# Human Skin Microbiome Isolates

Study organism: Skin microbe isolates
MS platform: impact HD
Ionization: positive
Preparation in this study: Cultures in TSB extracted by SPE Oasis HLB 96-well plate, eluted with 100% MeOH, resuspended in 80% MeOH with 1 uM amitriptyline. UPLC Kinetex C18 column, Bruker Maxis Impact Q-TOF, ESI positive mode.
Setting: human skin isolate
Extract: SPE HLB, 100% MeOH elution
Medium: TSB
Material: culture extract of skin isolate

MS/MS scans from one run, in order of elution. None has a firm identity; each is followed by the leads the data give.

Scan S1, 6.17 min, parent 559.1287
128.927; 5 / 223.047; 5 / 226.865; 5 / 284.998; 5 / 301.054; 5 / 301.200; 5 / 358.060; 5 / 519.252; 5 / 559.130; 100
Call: Ion formula probably C26H25ClN6NaO3S+. This scan alone may not settle the call.

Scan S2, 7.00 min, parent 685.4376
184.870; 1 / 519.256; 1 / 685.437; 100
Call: Composition C42H63NaO4P+; not identified further. Another ion of the same compound would help confirm this.

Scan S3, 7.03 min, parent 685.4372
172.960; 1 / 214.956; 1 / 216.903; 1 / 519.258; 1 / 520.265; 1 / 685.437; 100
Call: Composition C42H63NaO4P+; not identified further. Another ion of the same compound would help confirm this.

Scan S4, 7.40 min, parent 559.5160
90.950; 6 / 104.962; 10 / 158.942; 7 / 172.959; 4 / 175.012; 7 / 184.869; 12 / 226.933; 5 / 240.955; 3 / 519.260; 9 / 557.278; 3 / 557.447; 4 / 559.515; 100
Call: Reads as inorganic or metal-containing ion.

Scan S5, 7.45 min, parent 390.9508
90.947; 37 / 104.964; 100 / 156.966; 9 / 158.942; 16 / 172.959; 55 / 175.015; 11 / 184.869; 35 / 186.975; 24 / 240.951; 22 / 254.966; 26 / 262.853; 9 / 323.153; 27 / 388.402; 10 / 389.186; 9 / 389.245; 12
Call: Reads as inorganic or metal-containing ion.

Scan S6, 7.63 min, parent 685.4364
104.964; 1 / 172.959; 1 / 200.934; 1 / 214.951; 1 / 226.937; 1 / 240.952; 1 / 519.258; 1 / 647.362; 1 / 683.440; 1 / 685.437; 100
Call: Composition C42H63NaO4P+; not identified further. Another ion of the same compound would help confirm this.

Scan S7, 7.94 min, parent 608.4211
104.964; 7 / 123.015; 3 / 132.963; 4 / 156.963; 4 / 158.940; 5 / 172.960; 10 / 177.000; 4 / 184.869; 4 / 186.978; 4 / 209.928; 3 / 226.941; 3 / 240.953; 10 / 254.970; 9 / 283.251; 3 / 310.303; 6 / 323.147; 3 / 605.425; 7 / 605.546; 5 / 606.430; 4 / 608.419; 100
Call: Ion formula probably C31H64NO6P2+. This scan alone may not settle the call.

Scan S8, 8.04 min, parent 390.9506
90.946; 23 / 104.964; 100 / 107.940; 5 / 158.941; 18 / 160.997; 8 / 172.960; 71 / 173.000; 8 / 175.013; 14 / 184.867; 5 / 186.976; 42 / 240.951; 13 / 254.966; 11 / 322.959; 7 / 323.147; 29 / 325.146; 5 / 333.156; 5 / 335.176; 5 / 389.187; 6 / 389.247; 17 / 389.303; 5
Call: Reads as inorganic or metal-containing ion.

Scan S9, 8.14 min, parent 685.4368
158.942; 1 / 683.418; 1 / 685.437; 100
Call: Composition C42H63NaO4P+; not identified further. Another ion of the same compound would help confirm this.

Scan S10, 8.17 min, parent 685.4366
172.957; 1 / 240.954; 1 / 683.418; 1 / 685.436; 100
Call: Composition C42H63NaO4P+; not identified further. Another ion of the same compound would help confirm this.

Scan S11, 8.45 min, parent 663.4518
172.965; 3 / 311.286; 3 / 383.131; 9 / 384.133; 2 / 439.198; 39 / 440.203; 11 / 441.208; 3 / 495.214; 3 / 495.264; 100 [C30H40O4P+] / 496.263; 37 / 497.266; 7 / 519.267; 3 / 551.327; 49 [C34H48O4P+] / 552.329; 22 / 553.334; 5 / 607.389; 21 [C38H56O4P+ loss of C4H8] / 608.395; 11 / 661.378; 3 / 663.451; 10 [precursor]
Call: Likely Tris(2,4-di-tert-butylphenyl)phosphate, CC(C)(C)c1ccc(OP(=O)(Oc2ccc(C(C)(C)C)cc2C(C)(C)C)Oc2ccc(C(C)(C)C)cc2C(C)(C)C)c(C(C)(C)C)c1 (C42H63O4P, [M+H]+).
Possible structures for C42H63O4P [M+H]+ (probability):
  Tris(2,4-di-tert-butylphenyl)phosphate, CC(C)(C)c1ccc(OP(=O)(Oc2ccc(C(C)(C)C)cc2C(C)(C)C)Oc2ccc(C(C)(C)C)cc2C(C)(C)C)c(C(C)(C)C)c1, p=84%
  something else, p=16%

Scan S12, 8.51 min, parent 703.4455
104.963; 4 / 172.959; 4 / 186.974; 7 / 209.922; 4 / 214.951; 4 / 226.933; 4 / 240.956; 3 / 254.968; 6 / 265.090; 3 / 439.198; 20 / 495.262; 100 [C28H41NaO4P+] / 496.264; 10 / 551.326; 82 [C32H49NaO4P+] / 607.392; 81 [C38H56O4P+ loss of C4H9NaO] / 608.395; 5 / 663.453; 46 / 701.414; 6
Call: Ion formula probably C42H65NaO5P+.

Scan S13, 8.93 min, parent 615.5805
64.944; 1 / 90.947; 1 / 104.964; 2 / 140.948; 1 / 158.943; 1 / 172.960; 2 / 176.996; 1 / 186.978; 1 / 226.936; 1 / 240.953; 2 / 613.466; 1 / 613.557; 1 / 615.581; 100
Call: Reads as inorganic or metal-containing ion.

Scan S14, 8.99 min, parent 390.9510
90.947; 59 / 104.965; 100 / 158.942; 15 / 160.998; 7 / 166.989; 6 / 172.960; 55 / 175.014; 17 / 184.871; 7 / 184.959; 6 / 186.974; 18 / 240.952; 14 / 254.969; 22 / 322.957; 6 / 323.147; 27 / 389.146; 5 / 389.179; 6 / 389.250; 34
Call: Reads as inorganic or metal-containing ion.

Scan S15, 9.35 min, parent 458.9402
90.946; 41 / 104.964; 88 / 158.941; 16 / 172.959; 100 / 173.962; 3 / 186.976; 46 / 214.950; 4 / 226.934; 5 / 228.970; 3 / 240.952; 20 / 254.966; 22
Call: Reads as inorganic or metal-containing ion.

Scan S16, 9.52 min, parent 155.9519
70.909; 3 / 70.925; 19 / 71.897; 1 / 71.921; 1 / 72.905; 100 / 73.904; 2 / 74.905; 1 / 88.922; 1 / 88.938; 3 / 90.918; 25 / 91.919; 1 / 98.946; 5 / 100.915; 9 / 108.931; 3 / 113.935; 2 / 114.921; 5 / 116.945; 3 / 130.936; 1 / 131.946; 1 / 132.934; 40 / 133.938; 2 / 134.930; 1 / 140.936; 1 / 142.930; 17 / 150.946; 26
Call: Reads as inorganic or metal-containing ion.
